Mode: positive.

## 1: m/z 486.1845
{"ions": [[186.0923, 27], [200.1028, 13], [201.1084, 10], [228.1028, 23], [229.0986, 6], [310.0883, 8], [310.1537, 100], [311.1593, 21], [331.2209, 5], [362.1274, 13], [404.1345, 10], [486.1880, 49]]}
Precursor loses C6H8O6 to 310.1537. Tentatively Cc1nccn1CC1CCc2c(c3cccc(OC4OC(C(=O)O)C(O)C(O)C4O)c3n2C)C1=O or a related isomer (C24H27N3O8, [M+H]+). Likely class: Indoles and derivatives. Estimated probability 0.60. Eluted at 2.3 min.
Candidates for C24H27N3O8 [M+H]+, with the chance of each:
60% Cc1nccn1CC1CCc2c(c3cccc(OC4OC(C(=O)O)C(O)C(O)C4O)c3n2C)C1=O
40% other

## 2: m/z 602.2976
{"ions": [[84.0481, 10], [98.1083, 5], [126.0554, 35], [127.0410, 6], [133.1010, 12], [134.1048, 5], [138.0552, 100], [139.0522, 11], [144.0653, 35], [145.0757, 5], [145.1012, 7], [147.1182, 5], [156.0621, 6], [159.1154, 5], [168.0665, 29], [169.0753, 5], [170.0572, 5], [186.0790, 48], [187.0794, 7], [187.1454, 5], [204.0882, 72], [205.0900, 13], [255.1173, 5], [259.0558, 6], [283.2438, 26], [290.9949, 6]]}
Fragments: 204.0882 C8H14NO5+, 144.0653 C6H10NO3+, 138.0552 C7H8NO2+, 126.0554 C6H8NO2+. Tentative composition C29H48NO10S+. Estimated probability 0.61. Eluted at 4.0 min.

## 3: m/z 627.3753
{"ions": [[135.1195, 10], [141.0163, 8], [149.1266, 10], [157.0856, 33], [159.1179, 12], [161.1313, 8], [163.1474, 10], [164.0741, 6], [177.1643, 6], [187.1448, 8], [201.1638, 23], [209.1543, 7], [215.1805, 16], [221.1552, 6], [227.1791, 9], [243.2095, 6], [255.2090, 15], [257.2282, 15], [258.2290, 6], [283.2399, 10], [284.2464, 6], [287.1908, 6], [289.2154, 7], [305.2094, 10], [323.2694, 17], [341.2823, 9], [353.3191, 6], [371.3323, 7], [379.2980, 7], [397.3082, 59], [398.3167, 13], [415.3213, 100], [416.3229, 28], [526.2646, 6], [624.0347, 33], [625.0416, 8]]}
Assigned ions: 415.3213 C27H43O3+, 397.3082 C27H41O2+, 201.1638 C15H21+, 157.0856 C8H13O3+. C33H55O11+; most likely C33H54O11 as [M+H]+. No structure assigned. Likely class: Steroids and steroid derivatives. Estimated probability 0.87. Eluted at 5.2 min.

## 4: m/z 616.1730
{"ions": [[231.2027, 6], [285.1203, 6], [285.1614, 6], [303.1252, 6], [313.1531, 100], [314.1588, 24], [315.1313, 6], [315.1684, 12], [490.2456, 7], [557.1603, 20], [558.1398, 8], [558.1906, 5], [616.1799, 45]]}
Ranked ion formulas (unconfirmed): C30H31N3NaO8S+ 0.12. Eluted at 5.6 min.

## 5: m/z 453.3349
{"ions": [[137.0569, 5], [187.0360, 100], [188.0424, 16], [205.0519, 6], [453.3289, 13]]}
Tentative composition C28H46NaO3+. Estimated probability 0.58. Eluted at 9.6 min.
Candidates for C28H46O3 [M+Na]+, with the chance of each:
11% Cc1c(O)cc2c(c1C=O)OC(C)(CCCC(C)CCCC(C)CCCC(C)C)CC2
10% Cc1cc(O)c(C=O)c2c1OC(C)(CCCC(C)CCCC(C)CCCC(C)C)CC2
6% CC(=O)c1c(O)ccc2c1OC(C)(CCCC(C)CCCC(C)CCCC(C)C)CC2
4% CC(=O)c1cc2c(cc1O)OC(C)(CCCC(C)CCCC(C)CCCC(C)C)CC2
69% other

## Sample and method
Organism or sample type: Homo sapiens
Mass spectrometer: maXis
Material: plasma
Study: S aureus infection biomarkers
Accession: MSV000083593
